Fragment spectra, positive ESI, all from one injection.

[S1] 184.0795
61.0111 ... 7.2 C2H5S+
81.0337 ... 36.5 C5H5O+
84.9599 ... 5.1
89.0420 ... 100.0 C4H9S+ (C5H5NO lost)
90.0454 ... 4.1
95.0492 ... 13.7 C6H7O+ (C3H7NS lost)
98.0601 ... 4.4 C5H8NO+ (C4H6S lost)
104.1071 ... 6.1
109.0650 ... 4.2 C7H9O+ (C2H5NS lost)
125.0600 ... 5.0
125.1076 ... 13.7
126.0916 ... 53.8 C7H12NO+ (C2H2S lost)
143.1181 ... 6.8
184.0795 ... 12.6 C9H14NOS+ (precursor)
Interpretation: Ion C9H14NOS+, likely [M+H]+ of C9H13NOS; structure open. Confidence 0.87. Elutes at 0.7 min.

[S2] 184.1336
61.0111 ... 5.0
81.0337 ... 23.2 C5H5O+
84.9599 ... 3.4
89.0420 ... 58.3
95.0492 ... 8.7 C6H7O+ (C4H11NO lost)
98.0602 ... 3.1 C5H8NO+ (C5H10O lost)
100.0758 ... 2.7 C5H10NO+ (C5H8O lost)
104.1071 ... 3.4 C5H14NO+ (C5H4O lost)
109.0650 ... 3.2 C7H9O+ (C3H9NO lost)
125.0600 ... 3.4 C7H9O2+ (C3H9N lost)
125.1076 ... 13.0
126.0916 ... 44.6 C7H12NO+ (C3H6O lost)
143.1182 ... 5.4
184.1336 ... 100.0 C10H18NO2+ (precursor)
Interpretation: Ion formula probably C10H18NO2+. Confidence 0.89. Elutes at 0.7 min.

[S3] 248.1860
56.0500 ... 26.7
70.0655 ... 35.3
81.0336 ... 27.8 C5H5O+
85.0649 ... 42.5 C5H9O+
86.0965 ... 49.8
104.0529 ... 64.1
109.0650 ... 40.6 C7H9O+
116.0708 ... 100.0
127.0757 ... 28.6 C7H11O2+
132.1020 ... 25.7
155.1069 ... 43.8 C9H15O2+ (C3H11NO2 lost)
167.1068 ... 66.2 C10H15O2+ (C2H11NO2 lost)
184.0974 ... 18.5
185.1176 ... 73.0 C10H17O3+ (C2H9NO lost)
Interpretation: Ion formula probably C12H26NO4+. Confidence 0.78. Elutes at 0.8 min.

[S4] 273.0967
70.0655 ... 34.4 C4H8N+
71.0495 ... 100.0 C4H7O+
72.0811 ... 41.0 C4H10N+
81.0337 ... 56.4 C5H5O+
86.0965 ... 25.5 C5H12N+
95.0493 ... 24.4 C6H7O+
114.0916 ... 34.8 C6H12NO+
116.0708 ... 81.4 C5H10NO2+
128.1073 ... 44.1
143.1182 ... 30.9
184.1084 ... 26.2
227.1030 ... 26.4
259.0843 ... 63.6
273.0981 ... 44.4 C11H14N4NaO3+ (precursor)
Interpretation: Ion formula probably C11H14N4NaO3+. This ion alone may not settle the call. Confidence 0.63. Elutes at 0.8 min.

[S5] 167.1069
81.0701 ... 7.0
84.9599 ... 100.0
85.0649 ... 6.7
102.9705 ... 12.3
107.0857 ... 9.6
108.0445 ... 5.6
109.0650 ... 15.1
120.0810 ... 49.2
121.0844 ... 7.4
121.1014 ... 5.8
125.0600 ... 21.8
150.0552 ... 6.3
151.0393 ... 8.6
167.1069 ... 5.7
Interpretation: Mass differences fit C3H6 to 125.0600. Fragments with one fitting formula: 125.0600 C7H9O2+, 121.1014 C9H13+, 120.0810 C8H10N+, 109.0650 C7H9O+, 108.0445 C6H6NO+, 107.0857 C8H11+, 85.0649 C5H9O+, 81.0701 C6H9+. Possible markers: 120.0810 (phenylalanine immonium). No formula scored well. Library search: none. Elutes at 0.8 min.

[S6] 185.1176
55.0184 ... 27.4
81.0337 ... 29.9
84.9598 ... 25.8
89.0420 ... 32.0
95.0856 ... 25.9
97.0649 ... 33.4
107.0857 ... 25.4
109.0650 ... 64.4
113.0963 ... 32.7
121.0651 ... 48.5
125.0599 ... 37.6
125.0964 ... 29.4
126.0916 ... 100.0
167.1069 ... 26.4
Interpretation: Mass differences fit H2O to 167.1069, C2H4O2 to 125.0964. Fragments with one fitting formula: 126.0916 C7H12NO+, 125.0964 C8H13O+, 125.0599 C7H9O2+, 113.0963 C7H13O+, 109.0650 C7H9O+, 107.0857 C8H11+, 97.0649 C6H9O+, 95.0856 C7H11+, 81.0337 C5H5O+, 55.0184 C3H3O+. No formula scored well. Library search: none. Elutes at 0.8 min.

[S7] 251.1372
70.0655 ... 7.0 C4H8N+
111.0805 ... 7.3 C7H11O+
112.0759 ... 7.3 C6H10NO+
120.0810 ... 8.0 C8H10N+
137.0461 ... 38.7
138.0529 ... 39.9 C5H9NNaO2+
154.0841 ... 25.1 C6H13NNaO2+ (C5H7NO lost)
179.1181 ... 9.6 C10H15N2O+ (CH5NaO2 lost)
180.1022 ... 8.9 C10H14NO2+ (CH6NNaO lost)
206.0815 ... 7.0
206.1181 ... 10.2
207.1131 ... 10.9
234.1132 ... 16.8
251.1372 ... 100.0 C11H20N2NaO3+ (precursor)
Interpretation: Ion formula probably C11H20N2NaO3+. This scan alone may not settle the call. Confidence 0.68. Elutes at 0.8 min.
Structure candidates for C11H20N2O3 [M+Na]+, most likely first: 10% Leucylproline, CC(C)CC(N)C(=O)N1CCCC1C(=O)O; 5% H-Ile-Pro-OH, CCC(C)C(N)C(=O)N1CCCC1C(=O)O; 85% something else

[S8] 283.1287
70.0655 ... 29.6 C4H8N+
81.0337 ... 34.6 C5H5O+
84.0809 ... 22.3 C5H10N+
89.0599 ... 23.5 C4H9O2+
107.0606 ... 25.3 C6H7N2+
125.0713 ... 31.4 C6H9N2O+
140.1436 ... 20.9
142.0977 ... 40.3
188.0710 ... 22.7 C11H10NO2+ (C2H9NO3 lost)
192.0659 ... 51.8 C10H10NO3+ (C3H9NO2 lost)
223.1079 ... 24.2 C11H15N2O3+ (C2H4O2 lost)
238.0712 ... 80.5 C11H12NO5+ (C2H7N lost)
266.1865 ... 100.0
283.1290 ... 57.3 C13H19N2O5+ (precursor)
Interpretation: Ion formula probably C13H19N2O5+. This scan alone may not settle the call. Confidence 0.72. Elutes at 0.8 min.

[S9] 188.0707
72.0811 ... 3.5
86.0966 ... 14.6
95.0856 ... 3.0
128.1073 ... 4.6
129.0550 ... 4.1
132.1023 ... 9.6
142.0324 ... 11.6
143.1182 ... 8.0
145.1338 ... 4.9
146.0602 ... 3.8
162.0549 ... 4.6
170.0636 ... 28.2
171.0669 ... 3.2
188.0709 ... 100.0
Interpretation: Ion formula probably C11H10NO2+. Elutes at 0.8 min.

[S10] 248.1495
56.0500 ... 30.8 C3H6N+
70.0655 ... 35.3 C4H8N+
86.0966 ... 36.9 C5H12N+
104.0530 ... 79.9
109.0649 ... 44.5 C7H9O+
116.0708 ... 100.0 C5H10NO2+
127.0756 ... 33.7 C7H11O2+
139.0760 ... 20.4 C8H11O2+
153.0912 ... 30.8 C9H13O2+ (C2H9NO3 lost)
155.1068 ... 60.9 C9H15O2+ (C2H7NO3 lost)
167.1067 ... 36.2 C10H15O2+ (CH7NO3 lost)
185.1177 ... 36.1 C10H17O3+ (CH5NO2 lost)
202.0869 ... 24.1
215.0913 ... 20.3
Interpretation: Ion formula probably C11H22NO5+. Confidence 0.82. Elutes at 0.8 min.

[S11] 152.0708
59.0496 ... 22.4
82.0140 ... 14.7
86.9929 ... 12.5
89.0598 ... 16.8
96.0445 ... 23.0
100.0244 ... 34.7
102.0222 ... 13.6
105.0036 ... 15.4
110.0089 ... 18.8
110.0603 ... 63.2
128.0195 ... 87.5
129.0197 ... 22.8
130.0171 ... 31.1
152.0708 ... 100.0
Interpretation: Ion formula C8H10NO2+; adduct and structure open. Elutes at 0.8 min.

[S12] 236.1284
86.0602 ... 4.2 C4H8NO+
89.0598 ... 4.1
124.0758 ... 3.7
132.0480 ... 10.6
148.1123 ... 8.8 C10H14N+ (C3H4O3 lost)
164.0706 ... 10.1 C9H10NO2+ (C4H8O lost)
175.1232 ... 11.5
192.0658 ... 100.0 C10H10NO3+ (C3H8 lost)
192.1021 ... 12.8 C11H14NO2+ (C2H4O lost)
193.0694 ... 11.8
220.0968 ... 8.5 C12H14NO3+ (CH4 lost)
Interpretation: Ion formula probably C13H18NO3+. Confidence 0.76. Elutes at 0.8 min.

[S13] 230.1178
69.0702 ... 0.6 C5H9+
70.0654 ... 3.8 C4H8N+
86.0965 ... 14.8
87.0999 ... 0.9
116.0708 ... 13.6 C5H10NO2+
117.0741 ... 1.5
215.0942 ... 7.6 C13H13NO2+•
216.0976 ... 1.0
230.1177 ... 100.0 C14H16NO2+ (precursor)
Interpretation: Ion C14H16NO2+, likely [M+H]+ of C14H15NO2; structure open. Confidence 0.94. Elutes at 0.8 min.
Structure candidates for C14H15NO2 [M+H]+, most likely first: 11% 5-methoxy-2,3,4,10-tetrahydro-1H-acridin-9-one, COc1cccc2c(=O)c3c([nH]c12)CCCC3; 6% 6-methoxy-2,4-dimethyl-2,3-dihydrofuro[3,2-c]quinoline, COc1cccc2c3c(c(C)nc12)CC(C)O3; 83% something else

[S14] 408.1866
167.0705 ... 100.0 C9H11O3+
168.0739 ... 9.1
193.0863 ... 3.6
211.0968 ... 13.1 C11H15O4+
229.1072 ... 10.6 C11H17O5+
Interpretation: Tentatively COc1cc(CC(O)CO)cc(OC)c1OC1OC(CO)C(O)C(O)C1O or a related isomer (C17H26O10, [M+NH4]+). Confidence 0.53. Elutes at 0.9 min.
Structure candidates for C17H26O10 [M+NH4]+, most likely first: 53% COc1cc(CC(O)CO)cc(OC)c1OC1OC(CO)C(O)C(O)C1O; 10% Todatriol glucoside, COc1cc(CC(O)COC2OC(CO)C(O)C(O)C2O)cc(O)c1OC; 6% COc1cc(CC(O)COC2OC(CO)C(O)C(O)C2O)cc(OC)c1O; 31% something else

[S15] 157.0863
55.0184 ... 5.4 C3H3O+
55.9349 ... 3.1
72.0811 ... 3.2
87.0442 ... 4.0 C4H7O2+ (C4H6O lost)
97.0649 ... 100.0 C6H9O+ (C2H4O2 lost)
98.0682 ... 6.8
106.9920 ... 4.7
111.0806 ... 13.7 C7H11O+ (CH2O2 lost)
112.0758 ... 22.1
125.0028 ... 7.6
128.9510 ... 4.4
139.0757 ... 18.6 C8H11O2+ (H2O lost)
157.0861 ... 12.6 C8H13O3+ (precursor)
Interpretation: Ion C8H13O3+, likely [M+H]+ of C8H12O3; structure open. This scan alone may not settle the call. Confidence 0.77. Elutes at 0.9 min.

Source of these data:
Source: Homo sapiens
Instrument: Q Exactive
Study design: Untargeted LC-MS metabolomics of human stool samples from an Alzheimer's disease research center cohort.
Material: stool
Dataset: U19 Stanford ADRC Samples
